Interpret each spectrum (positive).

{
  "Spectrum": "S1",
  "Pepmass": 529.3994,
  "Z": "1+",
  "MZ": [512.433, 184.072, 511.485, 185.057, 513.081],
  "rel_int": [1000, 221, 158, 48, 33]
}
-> Best ion formula, uncertain: C32H53N2O4+. A better scan would help confirm this. Much of the strong signal is not assigned to this ion. Elutes at 7.9 min.

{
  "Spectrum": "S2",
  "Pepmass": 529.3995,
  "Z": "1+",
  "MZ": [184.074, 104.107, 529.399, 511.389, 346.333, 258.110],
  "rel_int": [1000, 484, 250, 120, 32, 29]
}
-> Losses from the precursor: H2O to 511.389. Ranked ion formulas (unconfirmed): C32H53N2O4+ (score 0.84, explains 93%); C25H58N2O7P+ (score 0.13, explains 100%). If right, neutral C32H52N2O4, [M+H]+. If C32H53N2O4+: main product ions: 511.389 C32H51N2O3+, 104.107 C5H14NO+. Elutes at 8.0 min.

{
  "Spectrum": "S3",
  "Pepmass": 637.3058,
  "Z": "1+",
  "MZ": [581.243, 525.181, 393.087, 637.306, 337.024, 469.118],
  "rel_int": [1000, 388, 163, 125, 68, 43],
  "assignment": ["C29H43O8P2+ loss of C4H8", "C25H35O8P2+", "C15H23O8P2+", "precursor", "C11H15O8P2+", "C21H27O8P2+"]
}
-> Best ion formula, uncertain: C33H51O8P2+. This ion alone may not settle the call. Elutes at 8.1 min.

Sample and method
Sample origin: Homo sapiens
Acquired on: LTQ Velos ETD
Study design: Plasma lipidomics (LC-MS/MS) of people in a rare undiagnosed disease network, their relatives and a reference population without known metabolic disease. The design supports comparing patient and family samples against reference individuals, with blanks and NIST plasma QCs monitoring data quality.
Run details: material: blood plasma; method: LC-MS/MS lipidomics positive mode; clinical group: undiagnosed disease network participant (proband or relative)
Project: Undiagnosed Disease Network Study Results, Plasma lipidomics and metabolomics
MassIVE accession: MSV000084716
